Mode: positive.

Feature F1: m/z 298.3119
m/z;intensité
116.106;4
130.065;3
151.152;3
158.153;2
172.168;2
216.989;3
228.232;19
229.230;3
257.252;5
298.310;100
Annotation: Likely formula C19H39NO ([M+H]+, ion C19H40NO+). Class: Fatty Acyls. Confidence 0.94. Retention time: 600 s.
Fragment ions: 116.106: C6H14NO+; 158.153: C9H20NO+; 172.168: C10H22NO+; 228.232: C14H30NO+; 298.310: C19H40NO+ precursor
Possible structures for C19H39NO [M+H]+ (probability): amylamine-C14:0, CCCCCCCCCCCCCC(=O)NCCCCC, p=18%; CCCCCCCCCCCCCC(=O)NCC(C)CC (in silico), p=10%; 3-methylbutan-1-amine tetradecanoyl chloride, CCCCCCCCCCCCCC(=O)NCCC(C)C, p=4%; other, p=68%

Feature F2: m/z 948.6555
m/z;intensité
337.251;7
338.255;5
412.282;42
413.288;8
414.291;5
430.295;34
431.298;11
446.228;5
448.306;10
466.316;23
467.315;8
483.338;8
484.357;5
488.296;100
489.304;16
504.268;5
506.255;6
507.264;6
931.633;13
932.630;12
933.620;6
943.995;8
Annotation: Tentative composition C52H90N3O12+. This ion alone may not settle the call. Confidence 0.78. Retention time: 248 s.
Fragment ions: 338.255: C16H36NO6+; 414.291: C28H36N3+; 931.633: C52H87N2O12+; 932.630: C51H86N3O12+

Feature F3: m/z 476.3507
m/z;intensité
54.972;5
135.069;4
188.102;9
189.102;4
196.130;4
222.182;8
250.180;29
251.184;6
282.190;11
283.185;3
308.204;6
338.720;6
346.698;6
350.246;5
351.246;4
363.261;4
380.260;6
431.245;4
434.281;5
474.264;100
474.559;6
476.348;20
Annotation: Tentative composition C27H46N3O4+. A better scan would help confirm this. Some main peaks are unassigned, so the spectrum may be mixed. Retention time: 402 s.

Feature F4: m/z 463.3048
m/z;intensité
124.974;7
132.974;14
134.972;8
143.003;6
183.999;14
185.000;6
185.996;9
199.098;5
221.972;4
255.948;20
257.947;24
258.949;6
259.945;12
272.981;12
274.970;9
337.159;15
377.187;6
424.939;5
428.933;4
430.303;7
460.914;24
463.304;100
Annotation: Tentative composition C27H43O6+. A better scan would help confirm this. Retention time: 454 s.

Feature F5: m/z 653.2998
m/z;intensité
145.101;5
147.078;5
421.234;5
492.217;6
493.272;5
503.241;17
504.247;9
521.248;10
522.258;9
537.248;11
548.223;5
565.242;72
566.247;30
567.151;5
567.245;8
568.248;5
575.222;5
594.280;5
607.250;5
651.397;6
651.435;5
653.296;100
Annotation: Tentative composition C37H41N4O7+. A better scan would help confirm this. Confidence 0.70. Retention time: 624 s.
Fragment ions: 145.101: C11H13+; 147.078: C5H11N2O3+; 537.248: C32H33N4O4+; 548.223: C33H30N3O5+; 565.242: C33H33N4O5+; 568.248: C33H34N3O6+; 575.222: C35H31N2O6+; 607.250: C35H35N4O6+; 653.296: C37H41N4O7+ precursor

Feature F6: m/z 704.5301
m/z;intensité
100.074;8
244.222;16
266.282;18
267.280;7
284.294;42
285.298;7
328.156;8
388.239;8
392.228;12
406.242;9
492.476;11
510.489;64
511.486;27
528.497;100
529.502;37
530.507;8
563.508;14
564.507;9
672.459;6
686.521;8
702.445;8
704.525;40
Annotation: [M+H]+ of C38H73NO10; probably Alpha-Galactouronosylceramide II, CCCCCCCCCCCCCCCC(O)C(COC1OC(C(=O)O)C(O)C(O)C1O)NC(=O)C(O)CCCCCCCCCCCC or a near isomer. Class: Sphingolipids. Confidence 0.71. Retention time: 671 s.
Fragment ions: 100.074: C5H10NO+; 266.282: C18H36N+; 284.294: C18H38NO+; 328.156: C19H22NO4+; 392.228: C18H34NO8+; 406.242: C19H36NO8+; 492.476: C32H62NO2+; 510.489: C32H64NO3+; 511.486: C36H63O+; 528.497: C32H66NO4+; 563.508: C36H67O4+; 686.521: C38H72NO9+; 704.525: C38H74NO10+ precursor
Possible structures for C38H73NO10 [M+H]+ (probability): Alpha-Galactouronosylceramide II, CCCCCCCCCCCCCCCC(O)C(COC1OC(C(=O)O)C(O)C(O)C1O)NC(=O)C(O)CCCCCCCCCCCC, p=71%; other, p=29%

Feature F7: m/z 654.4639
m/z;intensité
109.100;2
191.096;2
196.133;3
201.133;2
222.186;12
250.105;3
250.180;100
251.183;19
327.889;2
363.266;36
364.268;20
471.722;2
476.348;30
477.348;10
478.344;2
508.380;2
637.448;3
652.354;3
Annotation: [M+H]+ of C37H59N5O5; a weak lead is dragonamide A, C#CCCCCC(C)C(=O)N(C)C(C(=O)N(C)C(C(=O)N(C)C(C(=O)N(C)C(Cc1ccccc1)C(N)=O)C(C)C)C(C)C)C(C)C or something close to it. Class: Carboxylic acids and derivatives. Confidence 0.52. Retention time: 381 s.
Fragment ions: 222.186: C14H24NO+; 250.180: C15H24NO2+
Possible structures for C37H59N5O5 [M+H]+ (probability): dragonamide A, C#CCCCCC(C)C(=O)N(C)C(C(=O)N(C)C(C(=O)N(C)C(C(=O)N(C)C(Cc1ccccc1)C(N)=O)C(C)C)C(C)C)C(C)C, p=43%; other, p=57%

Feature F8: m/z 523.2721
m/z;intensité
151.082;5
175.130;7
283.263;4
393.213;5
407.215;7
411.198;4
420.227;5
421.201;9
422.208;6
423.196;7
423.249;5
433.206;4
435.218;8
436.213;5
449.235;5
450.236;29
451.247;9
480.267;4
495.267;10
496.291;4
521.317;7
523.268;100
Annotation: Likely formula C32H34N4O3 ([M+H]+, ion C32H35N4O3+). A better scan would help confirm this. Confidence 0.76. Retention time: 607 s.
Fragment ions: 393.213: C24H29N2O3+; 407.215: C28H27N2O+; 411.198: C28H27O3+; 420.227: C25H30N3O3+; 421.201: C27H25N4O+; 422.208: C29H28NO2+; 423.196: C29H27O3+; 433.206: C28H25N4O+; 435.218: C28H27N4O+; 449.235: C29H29N4O+; 451.247: C29H31N4O+; 480.267: C31H34N3O2+; 523.268: C32H35N4O3+ precursor

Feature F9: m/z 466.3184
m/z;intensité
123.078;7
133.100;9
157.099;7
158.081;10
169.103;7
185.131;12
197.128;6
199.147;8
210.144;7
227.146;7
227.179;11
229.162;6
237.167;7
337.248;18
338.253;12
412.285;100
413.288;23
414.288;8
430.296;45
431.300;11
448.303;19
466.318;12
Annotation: [M+H]+ of C26H43NO6, probably glycocholic acid, CC(CCC(=O)NCC(=O)O)C1CCC2C3C(O)CC4CC(O)CCC4(C)C3CC(O)C12C. Confidence 0.87. Retention time: 223 s.
Fragment ions: 133.100: C10H13+; 157.099: C12H13+; 158.081: C7H12NO3+ from *C(C)CCC(=O)NCC(=O)O; 169.103: C13H13+; 185.131: C14H17+; 199.147: C15H19+; 227.179: C17H23+; 237.167: C11H25O5+; 338.253: C16H36NO6+; 412.285: C26H38NO3+; 430.296: C26H40NO4+; 448.303: C26H42NO5+; 466.318: C26H44NO6+ precursor
Possible structures for C26H43NO6 [M+H]+ (probability): glycocholic acid, CC(CCC(=O)NCC(=O)O)C1CCC2C3C(O)CC4CC(O)CCC4(C)C3CC(O)C12C, p=87%; other, p=13%

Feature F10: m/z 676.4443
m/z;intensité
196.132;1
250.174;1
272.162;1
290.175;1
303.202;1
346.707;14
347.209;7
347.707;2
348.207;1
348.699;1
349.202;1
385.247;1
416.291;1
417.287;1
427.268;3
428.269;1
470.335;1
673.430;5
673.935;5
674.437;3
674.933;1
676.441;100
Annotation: Tentative composition C37H59N5NaO5+. This ion alone may not settle the call. Retention time: 396 s.

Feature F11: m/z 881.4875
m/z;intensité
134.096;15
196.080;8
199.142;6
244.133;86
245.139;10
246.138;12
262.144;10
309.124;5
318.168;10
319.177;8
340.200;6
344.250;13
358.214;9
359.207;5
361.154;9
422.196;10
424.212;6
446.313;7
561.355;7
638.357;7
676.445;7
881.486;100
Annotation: [M+H]+ of C46H68N6O9S; a weak lead is Carriebowmide, CCCC1NC(=O)C(C)NC(=O)C(CC(C)C)N(C)C(=O)C(Cc2ccccc2)NC(=O)C(CC[S+](C)[O-])NC(=O)C(Cc2ccccc2)N(C)C(=O)C(C(C)C)OC(=O)C1C or something close to it. Class: Peptidomimetics. A better scan would help confirm this. Confidence 0.50. Retention time: 381 s.
Fragment ions: 134.096: C9H12N+; 244.133: C15H18NO2+; 262.144: C15H20NO3+; 344.250: C16H34N5OS+; 881.486: C46H69N6O9S+ precursor
Possible structures for C46H68N6O9S [M+H]+ (probability): Carriebowmide, CCCC1NC(=O)C(C)NC(=O)C(CC(C)C)N(C)C(=O)C(Cc2ccccc2)NC(=O)C(CC[S+](C)[O-])NC(=O)C(Cc2ccccc2)N(C)C(=O)C(C(C)C)OC(=O)C1C, p=37%; other, p=63%

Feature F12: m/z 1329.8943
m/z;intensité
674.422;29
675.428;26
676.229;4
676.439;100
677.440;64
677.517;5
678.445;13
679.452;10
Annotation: Composition C74H118N10NaO10+; not identified further. This ion alone may not settle the call. Some main peaks are unassigned, so the spectrum may be mixed. Retention time: 360 s.

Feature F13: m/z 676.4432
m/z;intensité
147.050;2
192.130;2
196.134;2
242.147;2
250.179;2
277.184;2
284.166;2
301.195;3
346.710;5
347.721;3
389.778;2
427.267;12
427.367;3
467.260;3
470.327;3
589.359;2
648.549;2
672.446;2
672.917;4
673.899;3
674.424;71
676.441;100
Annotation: Composition C37H59N5NaO5+; not identified further. This ion alone may not settle the call. Retention time: 364 s.

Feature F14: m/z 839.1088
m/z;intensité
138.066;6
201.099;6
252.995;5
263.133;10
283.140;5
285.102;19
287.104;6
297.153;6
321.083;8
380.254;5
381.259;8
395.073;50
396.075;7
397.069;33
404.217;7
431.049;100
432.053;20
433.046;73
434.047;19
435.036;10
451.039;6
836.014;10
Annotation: Tentative composition C34H46Cl6N4NaO2S2+. Retention time: 423 s.

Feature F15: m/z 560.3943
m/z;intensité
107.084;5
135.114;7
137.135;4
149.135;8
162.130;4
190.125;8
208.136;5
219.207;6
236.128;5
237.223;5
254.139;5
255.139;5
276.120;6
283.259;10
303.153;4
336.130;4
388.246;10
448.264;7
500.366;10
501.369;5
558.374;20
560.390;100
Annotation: Tentative composition C31H55NNaO6+. A better scan would help confirm this. Confidence 0.73. Retention time: 678 s.
Fragment ions: 208.136: C12H18NO2+; 237.223: C16H29O+; 255.139: C17H19O2+; 388.246: C21H35NNaO4+; 448.264: C23H39NNaO6+; 500.366: C29H51NNaO4+; 560.390: C31H55NNaO6+ precursor

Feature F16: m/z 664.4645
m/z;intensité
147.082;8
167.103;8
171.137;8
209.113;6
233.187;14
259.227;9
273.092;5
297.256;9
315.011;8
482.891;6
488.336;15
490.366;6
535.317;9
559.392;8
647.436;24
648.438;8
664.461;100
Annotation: Composition C34H66NO11+; not identified further. A better scan would help confirm this. Confidence 0.93. Retention time: 409 s.
Fragment ions: 147.082: C10H11O+; 171.137: C10H19O2+; 259.227: C15H31O3+; 273.092: C19H13O2+; 297.256: C22H33+; 535.317: C26H47O11+; 647.436: C34H63O11+; 664.461: C34H66NO11+ precursor

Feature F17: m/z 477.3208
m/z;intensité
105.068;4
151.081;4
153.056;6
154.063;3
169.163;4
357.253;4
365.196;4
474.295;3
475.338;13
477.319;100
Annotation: Tentative composition C26H46NaO6+. A better scan would help confirm this. Retention time: 666 s.

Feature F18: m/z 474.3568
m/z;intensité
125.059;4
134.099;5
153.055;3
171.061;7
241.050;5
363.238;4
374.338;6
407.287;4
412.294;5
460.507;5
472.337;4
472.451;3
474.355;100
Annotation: Tentative composition C29H48NO4+. A better scan would help confirm this. Retention time: 679 s.

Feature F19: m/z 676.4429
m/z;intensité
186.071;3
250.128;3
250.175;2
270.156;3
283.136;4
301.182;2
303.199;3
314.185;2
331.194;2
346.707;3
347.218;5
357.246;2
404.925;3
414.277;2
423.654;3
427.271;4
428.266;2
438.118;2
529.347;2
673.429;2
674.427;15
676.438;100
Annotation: Tentative composition C37H59N5NaO5+. This ion alone may not settle the call. Confidence 0.80. Retention time: 338 s.

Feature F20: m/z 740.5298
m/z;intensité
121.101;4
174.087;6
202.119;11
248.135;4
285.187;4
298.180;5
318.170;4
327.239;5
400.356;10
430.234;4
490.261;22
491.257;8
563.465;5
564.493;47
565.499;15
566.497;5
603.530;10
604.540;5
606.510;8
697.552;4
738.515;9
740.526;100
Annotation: [M+Na]+ of C39H75NO10; a weak lead is CCCCCCCCCCCCCCCC(O)C(COC1OC(C(=O)O)C(O)C(O)C1O)NC(=O)C(O)CCCCCCCCCCCCC or something close to it. Class: Sphingolipids. This ion alone may not settle the call. Confidence 0.70. Retention time: 688 s.
Fragment ions: 121.101: C9H13+; 174.087: C9H13NNaO+; 202.119: C11H17NNaO+; 285.187: C19H25O2+; 564.493: C33H67NNaO4+; 603.530: C37H72NaO4+; 740.526: C39H75NNaO10+ precursor

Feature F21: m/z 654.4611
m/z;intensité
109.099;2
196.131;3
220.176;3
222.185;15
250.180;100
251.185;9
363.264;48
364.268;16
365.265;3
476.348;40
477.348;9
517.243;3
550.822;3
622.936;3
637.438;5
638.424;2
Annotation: [M+H]+ of C37H59N5O5; a weak lead is dragonamide A, C#CCCCCC(C)C(=O)N(C)C(C(=O)N(C)C(C(=O)N(C)C(C(=O)N(C)C(Cc1ccccc1)C(N)=O)C(C)C)C(C)C)C(C)C or something close to it. Confidence 0.52. Retention time: 380 s.
Fragment ions: 222.185: C14H24NO+; 250.180: C15H24NO2+; 637.438: C37H57N4O5+
Possible structures for C37H59N5O5 [M+H]+ (probability): dragonamide A, C#CCCCCC(C)C(=O)N(C)C(C(=O)N(C)C(C(=O)N(C)C(C(=O)N(C)C(Cc1ccccc1)C(N)=O)C(C)C)C(C)C)C(C)C, p=43%; other, p=57%

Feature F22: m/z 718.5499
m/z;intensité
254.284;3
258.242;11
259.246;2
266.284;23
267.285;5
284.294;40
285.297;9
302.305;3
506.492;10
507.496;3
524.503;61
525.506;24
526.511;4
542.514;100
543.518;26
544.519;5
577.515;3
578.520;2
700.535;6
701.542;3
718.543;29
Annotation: [M+H]+ of C39H75NO10; probably CCCCCCCCCCCCCCCC(O)C(COC1OC(C(=O)O)C(O)C(O)C1O)NC(=O)C(O)CCCCCCCCCCCCC or a near isomer. Class: Sphingolipids. Confidence 0.74. Retention time: 689 s.
Fragment ions: 258.242: C15H32NO2+; 266.284: C18H36N+; 284.294: C18H38NO+; 506.492: C33H64NO2+; 524.503: C33H66NO3+; 542.514: C33H68NO4+; 700.535: C39H74NO9+; 718.543: C39H76NO10+ precursor
Possible structures for C39H75NO10 [M+H]+ (probability): CCCCCCCCCCCCCCCC(O)C(COC1OC(C(=O)O)C(O)C(O)C1O)NC(=O)C(O)CCCCCCCCCCCCC, p=74%; other, p=26%

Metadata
Organism: Cyanobacteria
Mass spectrometer: maXis
Preparation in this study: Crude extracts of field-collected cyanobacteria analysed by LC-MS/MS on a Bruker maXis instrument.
Method: maXis LC-MS/MS
Material: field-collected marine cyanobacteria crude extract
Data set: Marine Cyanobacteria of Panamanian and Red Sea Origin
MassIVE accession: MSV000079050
